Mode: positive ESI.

spec = Spectrum(spectrum="F1", precMz=454.2961, mz=[155.0089, 173.0202, 263.2361, 337.2725, 338.2772, 339.2888, 341.3034, 417.2404, 419.2553, 421.2681], y=[922, 279, 394, 999, 360, 754, 297, 419, 712, 331], ion=["C3H8O5P+", "C3H10O6P+", "C18H31O+ (loss of C3H14NO6P)", "", "", "", "", "", "C21H40O6P+ (loss of H2O + NH3)", ""])
Assignment: Best ion formula, uncertain: C21H45NO7P+. A better scan would help confirm this. Estimated probability 0.72. Eluted at 28.0 min. CE 20.

spec = Spectrum(spectrum="F2", precMz=228.1954, mz=[67.0542, 69.0697, 81.0695, 83.0854, 93.0699, 95.0852, 97.1012, 109.1008, 175.1462], y=[380, 222, 503, 374, 103, 999, 235, 412, 166], ion=["C5H7+ (loss of C8H19NO2)", "C5H9+ (loss of C8H17NO2)", "C6H9+ (loss of C7H17NO2)", "C6H11+ (loss of C7H15NO2)", "C7H9+ (loss of C6H17NO2)", "C7H11+ (loss of C6H15NO2)", "C7H13+ (loss of C6H13NO2)", "C8H13+ (loss of C5H13NO2)", "C13H19+ (loss of 2 H2O + NH3)"])
Assignment: Composition C13H26NO2+; not identified further. A better scan would help confirm this. Estimated probability 0.98. Eluted at 28.0 min. CE 20.

spec = Spectrum(spectrum="F3", precMz=228.1954, mz=[67.0541, 69.0700, 81.0697, 83.0857, 95.0858, 96.0890, 97.1011, 109.1012, 175.1455, 193.1564], y=[447, 273, 454, 481, 999, 153, 260, 611, 250, 163], ion=["C5H7+ (loss of C8H19NO2)", "C5H9+ (loss of C8H17NO2)", "C6H9+ (loss of C7H17NO2)", "C6H11+ (loss of C7H15NO2)", "C7H11+ (loss of C6H15NO2)", "", "C7H13+ (loss of C6H13NO2)", "C8H13+ (loss of C5H13NO2)", "", "C13H21O+ (loss of H2O + NH3)"])
Assignment: Composition C13H26NO2+; not identified further. A better scan would help confirm this. Estimated probability 0.98. Eluted at 28.0 min. CE 20.

spec = Spectrum(spectrum="F4", precMz=228.1965, mz=[67.0543, 69.0695, 81.0694, 83.0855, 95.0857, 97.1010, 109.1010, 151.1461, 175.1465, 193.1558], y=[304, 278, 477, 249, 999, 235, 487, 127, 226, 115], ion=["C5H7+ (loss of C8H19NO2)", "C5H9+ (loss of C8H17NO2)", "C6H9+ (loss of C7H17NO2)", "C6H11+ (loss of C7H15NO2)", "C7H11+ (loss of C6H15NO2)", "C7H13+ (loss of C6H13NO2)", "C8H13+ (loss of C5H13NO2)", "C11H19+ (loss of C2H7NO2)", "C13H19+ (loss of 2 H2O + NH3)", ""])
Assignment: Composition C13H26NO2+; not identified further. A better scan would help confirm this. Estimated probability 0.97. Eluted at 28.1 min. CE 20.

spec = Spectrum(spectrum="F5", precMz=452.2773, mz=[98.9845, 155.0090, 263.2345, 265.2474, 337.2729, 338.2794, 339.2888, 417.2409, 419.2538], y=[266, 907, 378, 221, 999, 304, 519, 489, 538], ion=["H4O4P+", "C3H8O5P+", "C18H31O+ (loss of C3H12NO6P)", "", "", "C17H41NO3P+ (loss of C4H2O4)", "", "C21H38O6P+ (loss of H2O + NH3)", ""])
Assignment: Best ion formula, uncertain: C21H43NO7P+. Estimated probability 0.65. Eluted at 28.1 min. CE 20.

spec = Spectrum(spectrum="F6", precMz=228.1946, mz=[67.0540, 69.0697, 81.0699, 83.0858, 93.0703, 95.0854, 97.1013, 109.1010, 111.0798, 175.1472], y=[495, 291, 520, 250, 154, 999, 304, 679, 151, 270], ion=["C5H7+ (loss of C8H19NO2)", "C5H9+ (loss of C8H17NO2)", "C6H9+ (loss of C7H17NO2)", "C6H11+ (loss of C7H15NO2)", "C7H9+ (loss of C6H17NO2)", "C7H11+ (loss of C6H15NO2)", "C7H13+ (loss of C6H13NO2)", "C8H13+ (loss of C5H13NO2)", "C7H11O+ (loss of C6H15NO)", "C13H19+ (loss of 2 H2O + NH3)"])
Assignment: Composition C13H26NO2+; not identified further. A better scan would help confirm this. Estimated probability 0.98. Eluted at 28.2 min. CE 20.

spec = Spectrum(spectrum="F7", precMz=428.2812, mz=[98.9832, 155.0088, 313.2746, 314.2780, 393.2408, 394.2455], y=[148, 569, 999, 248, 900, 155], ion=["H4O4P+", "C3H8O5P+", "", "", "C19H38O6P+ (loss of H2O + NH3)", ""])
Assignment: Composition C19H43NO7P+; not identified further. Likely class: Glycerophospholipids. Estimated probability 0.98. Eluted at 28.3 min. CE 20.

spec = Spectrum(spectrum="F8", precMz=228.1951, mz=[67.0540, 69.0701, 81.0694, 83.0849, 95.0851, 97.1014, 109.1010, 123.1170, 175.1471, 193.1553], y=[322, 300, 510, 422, 999, 224, 471, 137, 209, 143], ion=["C5H7+ (loss of C8H19NO2)", "C5H9+ (loss of C8H17NO2)", "C6H9+ (loss of C7H17NO2)", "C6H11+ (loss of C7H15NO2)", "C7H11+ (loss of C6H15NO2)", "C7H13+ (loss of C6H13NO2)", "C8H13+ (loss of C5H13NO2)", "C9H15+ (loss of C4H11NO2)", "C13H19+ (loss of 2 H2O + NH3)", ""])
Assignment: Composition C13H26NO2+; not identified further. Likely class: Fatty Acyls. A better scan would help confirm this. Estimated probability 0.98. Eluted at 28.3 min. CE 20.

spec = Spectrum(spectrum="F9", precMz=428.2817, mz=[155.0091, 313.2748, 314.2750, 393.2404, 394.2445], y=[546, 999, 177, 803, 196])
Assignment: Composition C19H43NO7P+; not identified further. Eluted at 28.5 min. CE 20.

spec = Spectrum(spectrum="F10", precMz=228.1942, mz=[67.0541, 69.0696, 81.0698, 83.0850, 95.0855, 97.1010, 109.1008, 175.1460], y=[218, 204, 314, 263, 999, 236, 413, 215], ion=["C5H7+ (loss of C8H19NO2)", "C5H9+ (loss of C8H17NO2)", "C6H9+ (loss of C7H17NO2)", "C6H11+ (loss of C7H15NO2)", "C7H11+ (loss of C6H15NO2)", "C7H13+ (loss of C6H13NO2)", "C8H13+ (loss of C5H13NO2)", "C13H19+ (loss of 2 H2O + NH3)"])
Assignment: Composition C13H26NO2+; not identified further. A better scan would help confirm this. Estimated probability 0.96. Eluted at 28.5 min. CE 20.

spec = Spectrum(spectrum="F11", precMz=452.2765, mz=[155.0083, 263.2353, 337.2737, 338.2734, 339.2886, 417.2404, 419.2550], y=[591, 230, 999, 306, 543, 536, 589], ion=["C3H8O5P+", "C18H31O+ (loss of C3H12NO6P)", "", "", "", "C21H38O6P+ (loss of H2O + NH3)", ""])
Assignment: Best ion formula, uncertain: C21H43NO7P+. Estimated probability 0.65. Eluted at 28.5 min. CE 20.

spec = Spectrum(spectrum="F12", precMz=452.2785, mz=[155.0090, 173.0195, 337.2739, 338.2811, 339.2875, 417.2414, 419.2565], y=[648, 247, 999, 405, 540, 471, 512], ion=["C3H8O5P+", "C3H10O6P+", "", "C17H41NO3P+ (loss of C4H2O4)", "", "C21H38O6P+ (loss of H2O + NH3)", ""])
Assignment: Best ion formula, uncertain: C21H43NO7P+. Estimated probability 0.65. Eluted at 28.6 min. CE 20.

spec = Spectrum(spectrum="F13", precMz=452.2713, mz=[155.0083, 263.2364, 337.2740, 338.2781, 339.2887, 417.2404, 419.2542], y=[530, 308, 999, 232, 525, 529, 537], ion=["C3H8O5P+", "C18H31O+ (loss of C3H12NO6P)", "", "", "", "C21H38O6P+ (loss of H2O + NH3)", ""])
Assignment: Best ion formula, uncertain: C21H43NO7P+. Estimated probability 0.65. Eluted at 28.7 min. CE 20.

spec = Spectrum(spectrum="F14", precMz=452.2756, mz=[155.0083, 263.2360, 337.2736, 339.2879, 417.2413, 419.2537], y=[925, 875, 999, 572, 695, 701], ion=["C3H8O5P+", "C18H31O+ (loss of C3H12NO6P)", "", "", "C21H38O6P+ (loss of H2O + NH3)", ""])
Assignment: Best ion formula, uncertain: C21H43NO7P+. Estimated probability 0.65. Eluted at 28.7 min. CE 20.

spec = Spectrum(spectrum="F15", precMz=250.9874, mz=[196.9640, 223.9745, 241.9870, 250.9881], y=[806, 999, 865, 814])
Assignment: Reads as inorganic or metal-containing ion. A better scan would help confirm this. Estimated probability 0.78. Eluted at 28.7 min. CE 20.

spec = Spectrum(spectrum="F16", precMz=228.1976, mz=[69.0704, 81.0695, 95.0859, 109.1016, 175.1468], y=[369, 419, 999, 776, 404], ion=["C5H9+ (loss of C8H17NO2)", "C6H9+ (loss of C7H17NO2)", "C7H11+ (loss of C6H15NO2)", "C8H13+ (loss of C5H13NO2)", "C13H19+ (loss of 2 H2O + NH3)"])
Assignment: Composition C13H26NO2+; not identified further. A better scan would help confirm this. Estimated probability 0.93. Eluted at 28.7 min. CE 20.

spec = Spectrum(spectrum="F17", precMz=228.1939, mz=[67.0538, 81.0697, 83.0851, 95.0855], y=[548, 411, 678, 999], ion=["C5H7+ (loss of C8H19NO2)", "C6H9+ (loss of C7H17NO2)", "C6H11+ (loss of C7H15NO2)", "C7H11+ (loss of C6H15NO2)"])
Assignment: Composition C13H26NO2+; not identified further. A better scan would help confirm this. Estimated probability 0.96. Eluted at 28.8 min. CE 20.

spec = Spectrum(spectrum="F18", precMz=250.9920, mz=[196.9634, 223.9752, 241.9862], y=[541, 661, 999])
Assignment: Reads as inorganic or metal-containing ion. A better scan would help confirm this. Estimated probability 0.78. Eluted at 28.9 min. CE 20.

spec = Spectrum(spectrum="F19", precMz=452.2737, mz=[155.0088, 263.2374, 337.2735, 339.2873, 417.2384, 419.2533], y=[999, 494, 905, 819, 506, 595], ion=["C3H8O5P+", "C18H31O+ (loss of C3H12NO6P)", "", "", "C21H38O6P+ (loss of H2O + NH3)", ""])
Assignment: Best ion formula, uncertain: C21H43NO7P+. Estimated probability 0.65. Eluted at 28.9 min. CE 20.

spec = Spectrum(spectrum="F20", precMz=228.1949, mz=[67.0542, 81.0706, 95.0849, 109.1015], y=[589, 862, 979, 999], ion=["C5H7+ (loss of C8H19NO2)", "C6H9+ (loss of C7H17NO2)", "C7H11+ (loss of C6H15NO2)", "C8H13+ (loss of C5H13NO2)"])
Assignment: Composition C13H26NO2+; not identified further. A better scan would help confirm this. Estimated probability 0.98. Eluted at 29.0 min. CE 20.

spec = Spectrum(spectrum="F21", precMz=228.1932, mz=[81.0697, 83.0863, 95.0853, 109.1010], y=[509, 373, 999, 492], ion=["C6H9+ (loss of C7H17NO2)", "C6H11+ (loss of C7H15NO2)", "C7H11+ (loss of C6H15NO2)", "C8H13+ (loss of C5H13NO2)"])
Assignment: Composition C13H26NO2+; not identified further. A better scan would help confirm this. Estimated probability 0.97. Eluted at 29.1 min. CE 20.

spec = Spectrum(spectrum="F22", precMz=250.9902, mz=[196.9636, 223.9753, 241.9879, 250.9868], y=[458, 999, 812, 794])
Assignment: Reads as inorganic or metal-containing ion. A better scan would help confirm this. Estimated probability 0.78. Eluted at 29.2 min. CE 20.

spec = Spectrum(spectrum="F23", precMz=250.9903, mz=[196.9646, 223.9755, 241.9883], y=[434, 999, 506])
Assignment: Reads as inorganic or metal-containing ion. A better scan would help confirm this. Estimated probability 0.78. Eluted at 29.3 min. CE 20.

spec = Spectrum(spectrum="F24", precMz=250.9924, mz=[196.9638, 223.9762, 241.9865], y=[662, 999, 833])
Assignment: Reads as inorganic or metal-containing ion. A better scan would help confirm this. Estimated probability 0.77. Eluted at 29.3 min. CE 20.

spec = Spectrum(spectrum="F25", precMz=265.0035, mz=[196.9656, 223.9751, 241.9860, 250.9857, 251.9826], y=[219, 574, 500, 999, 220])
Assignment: Reads as inorganic or metal-containing ion. Estimated probability 0.80. Eluted at 29.8 min. CE 20.

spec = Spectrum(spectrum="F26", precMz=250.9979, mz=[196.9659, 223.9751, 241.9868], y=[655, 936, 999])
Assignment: Reads as inorganic or metal-containing ion. Estimated probability 0.80. Eluted at 29.8 min. CE 20.

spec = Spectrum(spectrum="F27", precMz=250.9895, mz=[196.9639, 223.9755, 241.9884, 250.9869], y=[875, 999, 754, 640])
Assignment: Reads as inorganic or metal-containing ion. Estimated probability 0.80. Eluted at 29.8 min. CE 20.

spec = Spectrum(spectrum="F28", precMz=428.2776, mz=[119.0845, 155.0107, 313.2745, 314.2773, 393.2400], y=[457, 423, 942, 390, 999], ion=["C9H11+", "", "", "", "C19H38O6P+ (loss of H2O + NH3)"])
Assignment: Probably LPA 16:0, C19H39O7P, as [M+NH4]+. Estimated probability 0.75. Eluted at 29.8 min. CE 20.

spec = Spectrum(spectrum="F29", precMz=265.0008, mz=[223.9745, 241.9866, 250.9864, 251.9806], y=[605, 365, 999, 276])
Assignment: Reads as inorganic or metal-containing ion. Estimated probability 0.80. Eluted at 29.9 min. CE 20.

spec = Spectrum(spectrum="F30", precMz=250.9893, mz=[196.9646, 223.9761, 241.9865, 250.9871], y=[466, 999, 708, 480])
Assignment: Reads as inorganic or metal-containing ion. Estimated probability 0.80. Eluted at 29.9 min. CE 20.

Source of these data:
Species: Homo sapiens
Instrument: Bruker Impact II QqTOF
Material: serum
Method: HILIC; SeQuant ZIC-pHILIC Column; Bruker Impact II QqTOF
Clinical group: compensated NAFLD-related cirrhosis
Run details: chromatography: HILIC; SeQuant ZIC-pHILIC Column
Dataset: Cirrhosis-related metabolomics study
